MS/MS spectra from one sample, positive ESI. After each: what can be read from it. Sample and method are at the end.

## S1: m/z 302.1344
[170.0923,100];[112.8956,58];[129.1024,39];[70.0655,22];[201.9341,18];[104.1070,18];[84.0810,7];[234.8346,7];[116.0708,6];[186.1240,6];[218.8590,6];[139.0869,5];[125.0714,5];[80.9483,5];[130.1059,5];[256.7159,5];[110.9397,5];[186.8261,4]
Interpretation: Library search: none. No formula scored well. Mass differences fit C5H8O4 to 170.0923. Small ions: 170.0923 C7H12N3O2+, 139.0869 C7H11N2O+, 129.1024 C6H13N2O+, 116.0708 C5H10NO2+, 104.1070 C5H14NO+, 84.0810 C5H10N+, 70.0655 C4H8N+. Commonly read as 104.1070 (choline), 70.0655 (proline immonium), though other structures fit. Observed at 14 s.

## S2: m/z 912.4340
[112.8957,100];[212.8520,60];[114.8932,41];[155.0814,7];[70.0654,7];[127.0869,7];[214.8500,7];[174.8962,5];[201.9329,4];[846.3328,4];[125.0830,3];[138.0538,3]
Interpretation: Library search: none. No formula scored well. Small ions: 155.0814 C7H11N2O2+, 127.0869 C6H11N2O+, 70.0654 C4H8N+. Observed at 16 s.

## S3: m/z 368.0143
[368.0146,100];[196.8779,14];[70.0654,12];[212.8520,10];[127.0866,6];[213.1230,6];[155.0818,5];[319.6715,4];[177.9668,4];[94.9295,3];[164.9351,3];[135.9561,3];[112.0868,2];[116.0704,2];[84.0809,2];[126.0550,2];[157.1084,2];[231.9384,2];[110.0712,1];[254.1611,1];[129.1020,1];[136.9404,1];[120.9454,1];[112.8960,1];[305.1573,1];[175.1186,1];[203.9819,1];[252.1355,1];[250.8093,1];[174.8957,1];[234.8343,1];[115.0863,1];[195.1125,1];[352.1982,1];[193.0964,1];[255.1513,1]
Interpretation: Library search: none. No formula scored well. Mass differences fit C8H13NO5 to 164.9351. Small ions: 157.1084 C6H13N4O+, 155.0818 C7H11N2O2+, 129.1020 C6H13N2O+, 127.0866 C6H11N2O+, 126.0550 C6H8NO2+, 116.0704 C5H10NO2+, 115.0863 C5H11N2O+, 112.0868 C5H10N3+, 110.0712 C5H8N3+, 84.0809 C5H10N+, 70.0654 C4H8N+. Commonly read as 70.0654 (proline immonium), though other structures fit. Observed at 18 s.

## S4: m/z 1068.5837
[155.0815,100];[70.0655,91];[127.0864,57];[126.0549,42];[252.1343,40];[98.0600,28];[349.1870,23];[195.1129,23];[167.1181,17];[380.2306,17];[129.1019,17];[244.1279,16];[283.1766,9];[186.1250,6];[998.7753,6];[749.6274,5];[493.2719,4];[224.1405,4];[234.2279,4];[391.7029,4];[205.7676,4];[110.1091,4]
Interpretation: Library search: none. No formula scored well. Small ions: 167.1181 C9H15N2O+, 155.0815 C7H11N2O2+, 127.0864 C6H11N2O+, 126.0549 C6H8NO2+, 98.0600 C5H8NO+, 70.0655 C4H8N+. Commonly read as 70.0655 (proline immonium), though other structures fit. Observed at 44 s.

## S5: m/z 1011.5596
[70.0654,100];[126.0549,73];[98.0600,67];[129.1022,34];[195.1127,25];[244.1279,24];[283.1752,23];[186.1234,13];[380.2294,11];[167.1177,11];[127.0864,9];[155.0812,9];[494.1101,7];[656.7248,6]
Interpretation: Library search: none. No formula scored well. Small ions: 167.1177 C9H15N2O+, 155.0812 C7H11N2O2+, 129.1022 C6H13N2O+, 127.0864 C6H11N2O+, 126.0549 C6H8NO2+, 98.0600 C5H8NO+, 70.0654 C4H8N+. Commonly read as 70.0654 (proline immonium), though other structures fit. Observed at 49 s.

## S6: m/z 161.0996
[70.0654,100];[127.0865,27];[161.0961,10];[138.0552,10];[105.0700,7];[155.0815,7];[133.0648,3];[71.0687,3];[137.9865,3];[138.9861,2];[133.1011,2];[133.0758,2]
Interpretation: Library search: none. No formula scored well. Observed at 51 s.

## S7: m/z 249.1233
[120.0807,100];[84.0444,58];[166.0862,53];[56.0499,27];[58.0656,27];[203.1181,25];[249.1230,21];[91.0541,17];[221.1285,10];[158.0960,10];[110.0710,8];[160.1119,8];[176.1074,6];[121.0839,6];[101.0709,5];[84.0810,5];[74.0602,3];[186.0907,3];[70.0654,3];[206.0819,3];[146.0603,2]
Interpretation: [M+H-H2O]+ of C13H18N2O4; a weak lead is H-Thr-Phe-OH, CC(O)C(N)C(=O)NC(Cc1ccccc1)C(=O)O or something close to it. Likely class: Carboxylic acids and derivatives. Observed at 54 s.
Structure candidates for C13H18N2O4 [M+H-H2O]+, most likely first: 0.66 H-Thr-Phe-OH, CC(O)C(N)C(=O)NC(Cc1ccccc1)C(=O)O; 0.34 other
Peak formulas, by exact mass: 56.0499 = C3H6N+; 58.0656 = C3H8N+; 84.0444 = C4H6NO+; 84.0810 = C5H10N+; 91.0541 = C7H7+; 101.0709 = C4H9N2O+; 120.0807 = C8H10N+; 158.0960 = C11H12N+; 160.1119 = C11H14N+; 166.0862 = C9H12NO2+; 176.1074 = C11H14NO+; 203.1181 = C12H15N2O+; 221.1285 = C12H17N2O2+; 249.1230 = C13H17N2O3+ precursor

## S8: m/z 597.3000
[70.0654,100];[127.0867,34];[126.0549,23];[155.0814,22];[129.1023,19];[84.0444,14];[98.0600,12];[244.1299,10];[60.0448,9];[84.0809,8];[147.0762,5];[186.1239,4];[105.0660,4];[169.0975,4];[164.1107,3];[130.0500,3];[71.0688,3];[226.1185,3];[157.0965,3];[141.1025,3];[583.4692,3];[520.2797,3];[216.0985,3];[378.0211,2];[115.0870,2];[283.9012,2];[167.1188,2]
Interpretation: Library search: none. Candidate ion formulas, none certain: C29H45N2O11+ (88% of fragment height). Small ions: 155.0814 C7H11N2O2+, 129.1023 C6H13N2O+, 127.0867 C6H11N2O+, 126.0549 C6H8NO2+, 98.0600 C5H8NO+, 84.0809 C5H10N+, 84.0444 C4H6NO+, 70.0654 C4H8N+, 60.0448 C2H6NO+. Commonly read as 70.0654 (proline immonium), though other structures fit. Observed at 63 s.

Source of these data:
Organism: Homo sapiens
Acquired on: Q Exactive
Sample metadata: time: 19:00 h; material: saliva; extract: 80% methanol
Study: SEED - Saliva Dataset
